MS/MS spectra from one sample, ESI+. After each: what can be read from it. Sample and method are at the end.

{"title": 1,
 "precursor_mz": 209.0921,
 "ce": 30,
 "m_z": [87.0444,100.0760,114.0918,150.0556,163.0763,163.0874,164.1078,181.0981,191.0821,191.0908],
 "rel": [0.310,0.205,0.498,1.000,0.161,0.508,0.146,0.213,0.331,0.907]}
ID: C10H13N2O3+; most likely C10H12N2O3 as [M+H]+. No structure assigned. Confidence 0.84.
Peak assignments: m/z 191.0821 C10H11N2O2+ loss of H2O; m/z 181.0981 C9H13N2O2+ loss of CO; m/z 163.0874 C9H11N2O+ loss of CH2O2; m/z 150.0556 C8H8NO2+ loss of C2H5NO; m/z 100.0760 C5H10NO+ loss of C5H3NO2; m/z 87.0444 C4H7O2+ loss of C6H6N2O

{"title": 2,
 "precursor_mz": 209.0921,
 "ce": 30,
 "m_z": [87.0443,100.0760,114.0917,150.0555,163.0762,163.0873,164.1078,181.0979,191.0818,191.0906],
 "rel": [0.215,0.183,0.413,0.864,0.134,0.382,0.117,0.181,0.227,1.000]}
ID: C10H13N2O3+; most likely C10H12N2O3 as [M+H]+. No structure assigned. Confidence 0.84.
Peak assignments: m/z 191.0818 C10H11N2O2+ loss of H2O; m/z 181.0979 C9H13N2O2+ loss of CO; m/z 163.0873 C9H11N2O+ loss of CH2O2; m/z 150.0555 C8H8NO2+ loss of C2H5NO; m/z 100.0760 C5H10NO+ loss of C5H3NO2; m/z 87.0443 C4H7O2+ loss of C6H6N2O

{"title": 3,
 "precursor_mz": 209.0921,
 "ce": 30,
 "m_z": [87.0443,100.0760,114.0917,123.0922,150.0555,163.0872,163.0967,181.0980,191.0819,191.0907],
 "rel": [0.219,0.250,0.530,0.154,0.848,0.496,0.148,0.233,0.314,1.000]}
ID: C10H13N2O3+; most likely C10H12N2O3 as [M+H]+. No structure assigned. Confidence 0.84.
Peak assignments: m/z 191.0819 C10H11N2O2+ loss of H2O; m/z 181.0980 C9H13N2O2+ loss of CO; m/z 163.0872 C9H11N2O+ loss of CH2O2; m/z 150.0555 C8H8NO2+ loss of C2H5NO; m/z 123.0922 C7H11N2+ loss of C3H2O3; m/z 100.0760 C5H10NO+ loss of C5H3NO2; m/z 87.0443 C4H7O2+ loss of C6H6N2O

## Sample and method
MS platform: Thermo Orbitrap Exploris 480
Study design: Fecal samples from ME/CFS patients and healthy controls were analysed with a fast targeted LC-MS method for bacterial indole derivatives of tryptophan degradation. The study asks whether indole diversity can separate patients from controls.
Material: feces
Clinical group: healthy control
Extract: 50% methanol, C18 solid phase extraction
Run details: condition: Control; sample source: Fecal sample
Dataset: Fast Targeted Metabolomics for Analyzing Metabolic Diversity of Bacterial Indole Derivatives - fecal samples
